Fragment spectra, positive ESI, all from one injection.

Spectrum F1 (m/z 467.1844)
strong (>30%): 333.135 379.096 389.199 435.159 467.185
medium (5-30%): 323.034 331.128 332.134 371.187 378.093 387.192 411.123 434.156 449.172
Losses from the precursor: CH4O to 435.159, C4H8 to 411.123. Formula: undetermined. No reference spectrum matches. It comes off at 265 s.

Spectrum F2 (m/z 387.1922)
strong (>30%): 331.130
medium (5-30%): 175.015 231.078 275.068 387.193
Losses from the precursor: C4H8 to 331.130. Tentative formulas, best first: C19H32O6P+ (score 0.44, explains 100%). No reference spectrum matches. It comes off at 287 s.

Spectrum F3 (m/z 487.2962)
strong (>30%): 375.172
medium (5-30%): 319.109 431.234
[M+H]+ of C29H43O4P; best candidate, uncertain: CC(C)(C)c1cc2c(c(C(C)(C)C)c1)OP(=O)(O)Oc1c(cc(C(C)(C)C)cc1C(C)(C)C)C2. Class: Organic phosphoric acids and derivatives. It comes off at 323 s.
Annotated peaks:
m/z 431.234 C25H36O4P+
m/z 375.172 C21H28O4P+
m/z 319.109 C17H20O4P+
Candidates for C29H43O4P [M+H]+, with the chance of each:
CC(C)(C)c1cc2c(c(C(C)(C)C)c1)OP(=O)(O)Oc1c(cc(C(C)(C)C)cc1C(C)(C)C)C2 (53%)
CC(C)(C)c1ccc2c(C(C)(C)C)c1Cc1c(C(C)(C)C)ccc(c1C(C)(C)C)OP(=O)(O)O2 (4%)
COP1(=O)Oc2c(cc(C(C)(C)C)cc2C(C)(C)C)-c2cc(C(C)(C)C)cc(C(C)(C)C)c2O1 (4%)
CC(C)(C)c1cc2c(c(C(C)(C)C)c1)Cc1c(cc(C(C)(C)C)cc1C(C)(C)C)OP(=O)(O)O2 (4%)
other (35%)

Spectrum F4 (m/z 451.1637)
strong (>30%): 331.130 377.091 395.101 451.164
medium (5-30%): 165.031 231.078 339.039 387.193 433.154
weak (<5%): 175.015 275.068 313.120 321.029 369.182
Losses from the precursor: H2O to 433.154, C4H8 to 395.101. Tentative formulas, best first: C19H33O8P2+ (score 0.62, explains 100%). If right, neutral C19H32O8P2, [M+H]+. If C19H33O8P2+: peaks explained: 433.154 C19H31O7P2+, 395.101 C15H25O8P2+, 377.091 C15H23O7P2+, 369.182 C19H30O5P+, 339.039 C11H17O8P2+, 321.029 C11H15O7P2+, 231.078 C10H16O4P+, 175.015 C6H8O4P+, 165.031 C5H10O4P+. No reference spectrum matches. It comes off at 320 s.

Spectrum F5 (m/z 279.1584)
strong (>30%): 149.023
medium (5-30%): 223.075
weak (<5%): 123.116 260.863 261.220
Tentatively Dibutyl phthalate, CCCCOC(=O)c1ccccc1C(=O)OCCCC or a related isomer (C16H22O4, [M+H]+). Class: Benzene and substituted derivatives. It comes off at 291 s.
Annotated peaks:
m/z 149.023 C8H5O3+
Candidates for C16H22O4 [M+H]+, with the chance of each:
Dibutyl phthalate, CCCCOC(=O)c1ccccc1C(=O)OCCCC (51%)
Diisobutyl phthalate, CC(C)COC(=O)c1ccccc1C(=O)OCC(C)C (7%)
MEHP, CCCCC(CC)COC(=O)c1ccccc1C(=O)O (5%)
other (37%)

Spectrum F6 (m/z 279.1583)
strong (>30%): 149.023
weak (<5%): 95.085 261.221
Tentatively Dibutyl phthalate, CCCCOC(=O)c1ccccc1C(=O)OCCCC or a related isomer (C16H22O4, [M+H]+). It comes off at 300 s.
Annotated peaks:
m/z 149.023 C8H5O3+
Candidates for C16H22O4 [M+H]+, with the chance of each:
Dibutyl phthalate, CCCCOC(=O)c1ccccc1C(=O)OCCCC (52%)
Diisobutyl phthalate, CC(C)COC(=O)c1ccccc1C(=O)OCC(C)C (7%)
MEHP, CCCCC(CC)COC(=O)c1ccccc1C(=O)O (5%)
other (36%)

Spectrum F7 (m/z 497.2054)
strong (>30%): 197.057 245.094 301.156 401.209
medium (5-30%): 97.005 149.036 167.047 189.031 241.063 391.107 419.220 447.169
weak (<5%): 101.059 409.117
Ion formula probably C21H39O9P2+. It comes off at 259 s.
Annotated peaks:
m/z 447.169 C20H33O7P2+
m/z 401.209 C20H34O6P+
m/z 301.156 C15H26O4P+
m/z 245.094 C11H18O4P+
m/z 241.063 C11H14O4P+
m/z 197.057 C6H14O5P+
m/z 189.031 C7H10O4P+
m/z 167.047 C5H12O4P+
m/z 149.036 C5H10O3P+
m/z 97.005 CH6O3P+

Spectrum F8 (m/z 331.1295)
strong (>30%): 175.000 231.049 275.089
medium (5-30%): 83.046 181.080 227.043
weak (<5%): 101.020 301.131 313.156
Ion formula probably C18H15N6O+. May be an in-source fragment. Much of the strong signal is not assigned to this ion. It comes off at 275 s.

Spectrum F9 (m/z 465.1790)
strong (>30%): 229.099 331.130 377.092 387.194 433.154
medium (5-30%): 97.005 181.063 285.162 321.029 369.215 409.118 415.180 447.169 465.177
Losses from the precursor: CH4O to 433.154, C4H8 to 409.118. Formula: undetermined. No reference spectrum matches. It comes off at 284 s.

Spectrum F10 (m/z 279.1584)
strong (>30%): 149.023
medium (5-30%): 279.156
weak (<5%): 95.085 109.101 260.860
Tentatively Dibutyl phthalate, CCCCOC(=O)c1ccccc1C(=O)OCCCC or a related isomer (C16H22O4, [M+H]+). Class: Benzene and substituted derivatives. It comes off at 257 s.
Annotated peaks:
m/z 279.156 C16H23O4+ (precursor)
m/z 149.023 C8H5O3+
Candidates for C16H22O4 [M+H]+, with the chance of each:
Dibutyl phthalate, CCCCOC(=O)c1ccccc1C(=O)OCCCC (52%)
Diisobutyl phthalate, CC(C)COC(=O)c1ccccc1C(=O)OCC(C)C (7%)
MEHP, CCCCC(CC)COC(=O)c1ccccc1C(=O)O (5%)
other (36%)

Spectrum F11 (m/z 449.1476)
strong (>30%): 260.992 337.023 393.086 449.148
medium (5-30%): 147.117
Losses from the precursor: C4H8 to 393.086. Low-mass fragments fit 147.117 C11H15+. Tentative formulas, best first: C19H31O8P2+ (score 0.46, explains 93%); C24H27NaO5P+ (score 0.16, explains 93%). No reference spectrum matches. It comes off at 308 s.

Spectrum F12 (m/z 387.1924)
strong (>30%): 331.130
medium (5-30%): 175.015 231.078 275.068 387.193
Losses from the precursor: C4H8 to 331.130. Tentative formulas, best first: C19H32O6P+ (score 0.21, explains 100%). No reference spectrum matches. It comes off at 246 s.

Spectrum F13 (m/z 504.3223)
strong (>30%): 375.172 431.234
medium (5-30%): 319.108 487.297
Ion formula probably C29H47NO4P+. It comes off at 301 s.
Annotated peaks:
m/z 487.297 C29H44O4P+
m/z 431.234 C25H36O4P+
m/z 375.172 C21H28O4P+
m/z 319.108 C17H20O4P+
Candidates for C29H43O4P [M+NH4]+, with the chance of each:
CC(C)(C)c1cc2c(c(C(C)(C)C)c1)OP(=O)(O)Oc1c(cc(C(C)(C)C)cc1C(C)(C)C)C2 (47%)
other (53%)

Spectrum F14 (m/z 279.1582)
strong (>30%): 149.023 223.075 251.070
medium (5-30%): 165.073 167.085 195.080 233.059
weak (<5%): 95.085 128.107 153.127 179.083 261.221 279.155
Ion C16H23O4+, likely [M+H]+ of C16H22O4; structure open. It comes off at 280 s.

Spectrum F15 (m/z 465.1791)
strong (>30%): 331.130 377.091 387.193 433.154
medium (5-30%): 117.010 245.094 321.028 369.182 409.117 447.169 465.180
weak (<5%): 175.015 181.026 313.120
Losses from the precursor: CH4O to 433.154, C4H8 to 409.117. Tentative formulas, best first: C20H35O8P2+ (score 0.72, explains 100%). If right, neutral C20H34O8P2, [M+H]+. If C20H35O8P2+: main product ions: 447.169 C20H33O7P2+, 433.154 C19H31O7P2+, 409.117 C16H27O8P2+, 377.091 C15H23O7P2+, 369.182 C19H30O5P+, 321.028 C11H15O7P2+, 313.120 C15H22O5P+, 245.094 C11H18O4P+, 181.026 C5H10O5P+. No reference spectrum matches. It comes off at 261 s.

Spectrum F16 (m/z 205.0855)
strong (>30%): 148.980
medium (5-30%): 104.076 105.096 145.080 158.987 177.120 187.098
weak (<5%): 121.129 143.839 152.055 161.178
Ion formula probably C12H13O3+. A better scan would help confirm this. Much of the strong signal is not assigned to this ion. It comes off at 326 s.

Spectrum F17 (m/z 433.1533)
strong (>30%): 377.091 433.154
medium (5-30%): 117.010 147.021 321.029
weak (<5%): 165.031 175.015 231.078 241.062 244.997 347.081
Ion formula probably C19H31O7P2+. It comes off at 262 s.
Annotated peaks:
m/z 433.154 C19H31O7P2+ (precursor)
m/z 377.091 C15H23O7P2+
m/z 347.081 C14H21O6P2+
m/z 321.029 C11H15O7P2+
m/z 244.997 C5H11O7P2+
m/z 175.015 C6H8O4P+
m/z 165.031 C5H10O4P+
m/z 147.021 C5H8O3P+
Candidates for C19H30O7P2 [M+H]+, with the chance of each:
CC(C)(C)c1ccc(OP2(=O)OCC3(COP(=O)(O)C3)CO2)c(C(C)(C)C)c1 (in silico) (16%)
other (84%)

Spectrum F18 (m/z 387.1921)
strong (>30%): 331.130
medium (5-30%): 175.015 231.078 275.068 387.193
Losses from the precursor: C4H8 to 331.130. Tentative formulas, best first: C19H32O6P+ (score 0.53, explains 100%). If C19H32O6P+: peaks explained: 331.130 C15H24O6P+, 275.068 C11H16O6P+, 231.078 C10H16O4P+, 175.015 C6H8O4P+. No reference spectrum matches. It comes off at 267 s.

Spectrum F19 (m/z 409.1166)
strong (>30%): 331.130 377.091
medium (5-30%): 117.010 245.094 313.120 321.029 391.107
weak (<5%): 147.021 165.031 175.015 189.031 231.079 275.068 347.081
Reads as metal adduct ion. It comes off at 260 s.

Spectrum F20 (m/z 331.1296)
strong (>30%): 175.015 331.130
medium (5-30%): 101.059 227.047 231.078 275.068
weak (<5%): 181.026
Ion formula probably C15H24O6P+. It comes off at 263 s.
Annotated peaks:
m/z 331.130 C15H24O6P+ (precursor)
m/z 275.068 C11H16O6P+
m/z 231.078 C10H16O4P+
m/z 227.047 C10H12O4P+
m/z 175.015 C6H8O4P+
m/z 101.059 C5H9O2+
Candidates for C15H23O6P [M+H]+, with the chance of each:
CCCCOP(=O)(OCC1(CO)COC1)Oc1ccccc1 (in silico) (15%)
other (85%)

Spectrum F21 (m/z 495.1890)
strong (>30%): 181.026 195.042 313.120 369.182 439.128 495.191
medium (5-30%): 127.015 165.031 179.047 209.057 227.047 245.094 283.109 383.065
Losses from the precursor: C4H8 to 439.128. Tentative formulas, best first: C21H37O9P2+ (score 0.75, explains 96%). If right, neutral C21H36O9P2, [M+H]+. If C21H37O9P2+: fragments: 439.128 C17H29O9P2+, 383.065 C13H21O9P2+, 369.182 C19H30O5P+, 313.120 C15H22O5P+, 283.109 C14H20O4P+, 245.094 C11H18O4P+, 227.047 C10H12O4P+, 209.057 C7H14O5P+, 195.042 C6H12O5P+, 181.026 C5H10O5P+, 179.047 C6H12O4P+, 165.031 C5H10O4P+, 127.015 C2H8O4P+. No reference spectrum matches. It comes off at 275 s.

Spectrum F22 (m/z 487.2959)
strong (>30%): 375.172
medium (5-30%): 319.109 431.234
[M+H]+ of C29H43O4P; best candidate, uncertain: CC(C)(C)c1cc2c(c(C(C)(C)C)c1)OP(=O)(O)Oc1c(cc(C(C)(C)C)cc1C(C)(C)C)C2. Class: Organic phosphoric acids and derivatives. It comes off at 301 s.
Annotated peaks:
m/z 431.234 C25H36O4P+
m/z 375.172 C21H28O4P+
m/z 319.109 C17H20O4P+
Candidates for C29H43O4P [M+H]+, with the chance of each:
CC(C)(C)c1cc2c(c(C(C)(C)C)c1)OP(=O)(O)Oc1c(cc(C(C)(C)C)cc1C(C)(C)C)C2 (53%)
CC(C)(C)c1ccc2c(C(C)(C)C)c1Cc1c(C(C)(C)C)ccc(c1C(C)(C)C)OP(=O)(O)O2 (4%)
COP1(=O)Oc2c(cc(C(C)(C)C)cc2C(C)(C)C)-c2cc(C(C)(C)C)cc(C(C)(C)C)c2O1 (4%)
CC(C)(C)c1cc2c(c(C(C)(C)C)c1)Cc1c(cc(C(C)(C)C)cc1C(C)(C)C)OP(=O)(O)O2 (4%)
other (35%)

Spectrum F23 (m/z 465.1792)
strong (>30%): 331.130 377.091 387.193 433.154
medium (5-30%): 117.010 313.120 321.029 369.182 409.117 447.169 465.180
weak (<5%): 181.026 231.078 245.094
Losses from the precursor: CH4O to 433.154, C4H8 to 409.117. Tentative formulas, best first: C20H35O8P2+ (score 0.70, explains 100%). If right, neutral C20H34O8P2, [M+H]+. If C20H35O8P2+: main product ions: 447.169 C20H33O7P2+, 433.154 C19H31O7P2+, 409.117 C16H27O8P2+, 377.091 C15H23O7P2+, 369.182 C19H30O5P+, 321.029 C11H15O7P2+, 313.120 C15H22O5P+, 245.094 C11H18O4P+, 181.026 C5H10O5P+. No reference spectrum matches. It comes off at 252 s.

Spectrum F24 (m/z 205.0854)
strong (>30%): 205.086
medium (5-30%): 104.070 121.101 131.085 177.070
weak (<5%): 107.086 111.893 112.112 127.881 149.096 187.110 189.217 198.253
Ion formula probably C12H13O3+. A better scan would help confirm this. It comes off at 282 s.

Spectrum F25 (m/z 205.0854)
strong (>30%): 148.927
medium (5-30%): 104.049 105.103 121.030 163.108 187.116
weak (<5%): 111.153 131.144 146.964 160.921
Ion formula probably C12H13O3+. A better scan would help confirm this. Much of the strong signal is not assigned to this ion. It comes off at 299 s.

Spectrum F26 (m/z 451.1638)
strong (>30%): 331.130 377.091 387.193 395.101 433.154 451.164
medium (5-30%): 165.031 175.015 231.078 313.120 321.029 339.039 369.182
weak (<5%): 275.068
Losses from the precursor: H2O to 433.154, C4H8 to 395.101. Tentative formulas, best first: C19H33O8P2+ (score 0.52, explains 100%). If right, neutral C19H32O8P2, [M+H]+. If C19H33O8P2+: assigned ions: 433.154 C19H31O7P2+, 395.101 C15H25O8P2+, 377.091 C15H23O7P2+, 369.182 C19H30O5P+, 339.039 C11H17O8P2+, 321.029 C11H15O7P2+, 313.120 C15H22O5P+, 231.078 C10H16O4P+, 175.015 C6H8O4P+, 165.031 C5H10O4P+. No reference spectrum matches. It comes off at 304 s.

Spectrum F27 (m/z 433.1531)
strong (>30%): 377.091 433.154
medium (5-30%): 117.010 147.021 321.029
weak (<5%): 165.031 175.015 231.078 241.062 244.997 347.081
Ion formula probably C19H31O7P2+. It comes off at 253 s.
Annotated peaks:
m/z 433.154 C19H31O7P2+ (precursor)
m/z 377.091 C15H23O7P2+
m/z 347.081 C14H21O6P2+
m/z 321.029 C11H15O7P2+
m/z 244.997 C5H11O7P2+
m/z 175.015 C6H8O4P+
m/z 165.031 C5H10O4P+
m/z 147.021 C5H8O3P+
Candidates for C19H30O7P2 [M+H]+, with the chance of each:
CC(C)(C)c1ccc(OP2(=O)OCC3(COP(=O)(O)C3)CO2)c(C(C)(C)C)c1 (in silico) (16%)
other (84%)

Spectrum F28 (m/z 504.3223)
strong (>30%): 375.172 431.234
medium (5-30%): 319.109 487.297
Ion formula probably C29H47NO4P+. It comes off at 312 s.
Annotated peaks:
m/z 487.297 C29H44O4P+
m/z 431.234 C25H36O4P+
m/z 375.172 C21H28O4P+
m/z 319.109 C17H20O4P+
Candidates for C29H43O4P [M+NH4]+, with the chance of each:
CC(C)(C)c1cc2c(c(C(C)(C)C)c1)OP(=O)(O)Oc1c(cc(C(C)(C)C)cc1C(C)(C)C)C2 (47%)
other (53%)

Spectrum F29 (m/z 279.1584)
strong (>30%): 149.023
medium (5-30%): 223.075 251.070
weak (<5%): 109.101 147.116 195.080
Tentatively Dibutyl phthalate, CCCCOC(=O)c1ccccc1C(=O)OCCCC or a related isomer (C16H22O4, [M+H]+). Class: Benzene and substituted derivatives. It comes off at 272 s.
Annotated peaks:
m/z 149.023 C8H5O3+
Candidates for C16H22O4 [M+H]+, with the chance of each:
Dibutyl phthalate, CCCCOC(=O)c1ccccc1C(=O)OCCCC (50%)
Diisobutyl phthalate, CC(C)COC(=O)c1ccccc1C(=O)OCC(C)C (7%)
MEHP, CCCCC(CC)COC(=O)c1ccccc1C(=O)O (5%)
other (38%)

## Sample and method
MS platform: LTQ Velos ETD
Method: LC-MS/MS lipidomics positive mode
Run type: pooled QC
Study: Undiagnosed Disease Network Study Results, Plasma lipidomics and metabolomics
